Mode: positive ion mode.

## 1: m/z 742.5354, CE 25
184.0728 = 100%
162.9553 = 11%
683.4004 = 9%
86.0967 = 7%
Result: Ion formula probably C41H77NO8P+. The spectrum may be mixed. Retention time: 8.2 min.
Peak assignments: m/z 86.0967 C5H12N+; m/z 184.0728 C5H15NO4P+

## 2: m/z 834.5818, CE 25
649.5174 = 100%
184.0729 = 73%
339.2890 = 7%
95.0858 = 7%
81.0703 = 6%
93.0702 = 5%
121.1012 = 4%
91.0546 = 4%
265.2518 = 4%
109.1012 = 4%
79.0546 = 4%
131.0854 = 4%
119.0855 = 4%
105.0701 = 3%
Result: Probably PC 36:2;O3, C44H84NO11P, as [M+H]+. This scan alone may not settle the call. (p = 0.71) The spectrum may be mixed. Retention time: 8.2 min.
Peak assignments: m/z 81.0703 C6H9+; m/z 91.0546 C7H7+; m/z 93.0702 C7H9+; m/z 95.0858 C7H11+; m/z 121.1012 C9H13+; m/z 184.0729 C5H15NO4P+; m/z 265.2518 C18H33O+; m/z 339.2890 C21H39O3+

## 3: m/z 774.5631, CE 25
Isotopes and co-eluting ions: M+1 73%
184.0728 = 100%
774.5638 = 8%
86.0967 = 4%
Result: Probably PC 34:2;O, C42H80NO9P, as [M+H]+. (p = 0.85). Retention time: 8.2 min.
Peak assignments: m/z 86.0967 C5H12N+; m/z 184.0728 C5H15NO4P+; m/z 774.5638 C42H81NO9P+ (precursor)

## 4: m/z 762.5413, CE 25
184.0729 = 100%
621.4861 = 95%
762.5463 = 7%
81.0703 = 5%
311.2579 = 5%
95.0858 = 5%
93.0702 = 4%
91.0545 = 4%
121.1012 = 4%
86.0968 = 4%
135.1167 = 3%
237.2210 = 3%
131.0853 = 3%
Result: Tentatively the lipid PC 36:5 (C44H78NO8P, [M+H-H2O]+). This ion alone may not settle the call. (p = 0.57) The spectrum may be mixed. Retention time: 8.3 min.
Peak assignments: m/z 81.0703 C6H9+; m/z 93.0702 C7H9+; m/z 95.0858 C7H11+; m/z 184.0729 C5H15NO4P+; m/z 311.2579 C19H35O3+; m/z 762.5463 C44H77NO7P+ (precursor)

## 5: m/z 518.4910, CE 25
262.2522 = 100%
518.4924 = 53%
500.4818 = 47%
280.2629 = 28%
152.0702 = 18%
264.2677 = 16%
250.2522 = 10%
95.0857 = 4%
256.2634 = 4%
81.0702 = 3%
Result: Tentatively the lipid Cer 34:2;O2 (C34H65NO3, [M+H-H2O]+). (p = 0.56). Retention time: 8.2 min.
Peak assignments: m/z 95.0857 C7H11+; m/z 152.0702 C8H10NO2+; m/z 250.2522 C17H32N+; m/z 262.2522 C18H32N+; m/z 280.2629 C18H34NO+; m/z 500.4818 C34H62NO+ (loss of H2O); m/z 518.4924 C34H64NO2+ (precursor)

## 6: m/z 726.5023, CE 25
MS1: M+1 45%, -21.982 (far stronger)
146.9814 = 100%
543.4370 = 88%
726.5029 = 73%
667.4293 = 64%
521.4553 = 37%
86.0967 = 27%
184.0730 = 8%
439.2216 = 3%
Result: Ion formula probably C38H74NNaO8P+. Likely class: Glycerophospholipids. (p = 0.87). Retention time: 8.2 min.
Peak assignments: m/z 86.0967 C5H12N+; m/z 146.9814 C2H5NaO4P+; m/z 543.4370 C33H60NaO4+ (loss of C5H14NO4P); m/z 667.4293 C35H65NaO8P+ (loss of C3H9N); m/z 726.5029 C38H74NNaO8P+ (precursor)

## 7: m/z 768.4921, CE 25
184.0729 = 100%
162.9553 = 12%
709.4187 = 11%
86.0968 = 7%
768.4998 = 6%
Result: Likely formula C40H76NO8P ([M+K]+, ion C40H76KNO8P+). Likely class: Glycerophospholipids. This ion alone may not settle the call. (p = 0.74) The spectrum may be mixed. Retention time: 8.3 min.
Peak assignments: m/z 86.0968 C5H12N+; m/z 162.9553 C2H5KO4P+; m/z 709.4187 C37H67KO8P+ (loss of C3H9N); m/z 768.4998 C40H76KNO8P+ (precursor)

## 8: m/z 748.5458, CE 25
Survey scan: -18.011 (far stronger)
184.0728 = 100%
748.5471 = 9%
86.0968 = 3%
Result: Probably PC 32:1;O, C40H78NO9P, as [M+H]+. (p = 0.81). Retention time: 8.3 min.
Peak assignments: m/z 184.0728 C5H15NO4P+; m/z 748.5471 C40H79NO9P+ (precursor)

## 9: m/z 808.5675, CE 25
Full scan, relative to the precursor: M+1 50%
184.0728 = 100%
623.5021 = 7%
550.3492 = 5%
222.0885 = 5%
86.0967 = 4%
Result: Tentatively CCCCCCCCCCCCCCCC(=O)OCC(COP(=O)([O-])OCC[N+](C)(C)C)OC(=O)CCCCCCCC1OOC(CCCCCCCC)O1 or a related isomer (C42H82NO11P, [M+H]+). Likely class: Glycerophospholipids. (p = 0.52). Retention time: 8.2 min.
Peak assignments: m/z 86.0967 C5H12N+; m/z 184.0728 C5H15NO4P+; m/z 222.0885 C8H17NO4P+; m/z 550.3492 C27H53NO8P+

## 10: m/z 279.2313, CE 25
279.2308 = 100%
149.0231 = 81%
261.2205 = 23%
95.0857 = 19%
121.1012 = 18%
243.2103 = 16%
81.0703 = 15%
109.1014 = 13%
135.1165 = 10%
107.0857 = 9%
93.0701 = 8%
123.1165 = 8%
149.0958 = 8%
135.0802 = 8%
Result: The ion is C18H31O2+. Likely class: Fatty Acyls. (p = 1.00). Retention time: 8.2 min.
Peak assignments: m/z 81.0703 C6H9+ (loss of C12H22O2); m/z 93.0701 C7H9+ (loss of C11H22O2); m/z 95.0857 C7H11+ (loss of C11H20O2); m/z 107.0857 C8H11+ (loss of C10H20O2); m/z 109.1014 C8H13+ (loss of C10H18O2); m/z 121.1012 C9H13+ (loss of C9H18O2); m/z 123.1165 C9H15+ (loss of C9H16O2); m/z 135.0802 C9H11O+ (loss of C9H20O); m/z 135.1165 C10H15+ (loss of C8H16O2); m/z 149.0958 C10H13O+ (loss of C8H18O); m/z 243.2103 C18H27+ (loss of 2 H2O); m/z 261.2205 C18H29O+ (loss of H2O); m/z 279.2308 C18H31O2+ (precursor)

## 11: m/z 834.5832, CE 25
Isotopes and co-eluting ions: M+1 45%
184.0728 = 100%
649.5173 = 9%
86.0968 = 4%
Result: Tentatively the lipid PC 36:2;O3 (C44H84NO11P, [M+H]+). (p = 0.51). Retention time: 8.3 min.
Peak assignments: m/z 184.0728 C5H15NO4P+

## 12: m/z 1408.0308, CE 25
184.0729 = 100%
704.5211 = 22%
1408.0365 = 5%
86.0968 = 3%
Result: Tentatively the lipid PC 30:1 (C38H74NO8P, [2M+H]+). This ion alone may not settle the call. (p = 0.69). Retention time: 8.2 min.
Peak assignments: m/z 184.0729 C5H15NO4P+; m/z 1408.0365 C76H149N2O16P2+ (precursor)

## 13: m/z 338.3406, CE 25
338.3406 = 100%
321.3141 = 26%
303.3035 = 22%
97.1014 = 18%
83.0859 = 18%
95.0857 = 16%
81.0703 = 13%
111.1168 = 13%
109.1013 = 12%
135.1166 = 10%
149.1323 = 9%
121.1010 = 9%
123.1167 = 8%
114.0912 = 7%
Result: The ion is C22H44NO+. Likely class: Fatty Acyls. (p = 1.00). Retention time: 8.2 min.
Peak assignments: m/z 81.0703 C6H9+; m/z 83.0859 C6H11+; m/z 95.0857 C7H11+; m/z 97.1014 C7H13+; m/z 109.1013 C8H13+; m/z 111.1168 C8H15+; m/z 114.0912 C6H12NO+; m/z 121.1010 C9H13+; m/z 123.1167 C9H15+; m/z 135.1166 C10H15+; m/z 149.1323 C11H17+ (loss of C11H27NO); m/z 338.3406 C22H44NO+ (precursor)

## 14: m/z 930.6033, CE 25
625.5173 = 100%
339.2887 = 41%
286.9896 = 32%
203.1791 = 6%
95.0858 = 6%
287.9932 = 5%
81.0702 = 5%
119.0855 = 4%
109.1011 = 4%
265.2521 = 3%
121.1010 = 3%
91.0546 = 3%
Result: Tentatively the lipid PI 40:5 (C49H85O13P, [M+NH4]+). (p = 0.53). Retention time: 8.2 min.
Peak assignments: m/z 81.0702 C6H9+; m/z 95.0858 C7H11+; m/z 203.1791 C15H23+; m/z 339.2887 C21H39O3+; m/z 625.5173 C34H74O7P+

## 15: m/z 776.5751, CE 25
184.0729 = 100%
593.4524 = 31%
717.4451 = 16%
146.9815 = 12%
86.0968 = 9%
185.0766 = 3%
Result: Tentatively the lipid PC 34:1;O (C42H82NO9P, [M+H]+). (p = 0.63) The spectrum may be mixed. Retention time: 8.3 min.
Peak assignments: m/z 86.0968 C5H12N+; m/z 184.0729 C5H15NO4P+

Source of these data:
Species: Homo sapiens
Mass spectrometer: ABI Sciex 6600 TripleTOF
Genotype: circLARP2 knockout
Material: Cultured cells
Strain: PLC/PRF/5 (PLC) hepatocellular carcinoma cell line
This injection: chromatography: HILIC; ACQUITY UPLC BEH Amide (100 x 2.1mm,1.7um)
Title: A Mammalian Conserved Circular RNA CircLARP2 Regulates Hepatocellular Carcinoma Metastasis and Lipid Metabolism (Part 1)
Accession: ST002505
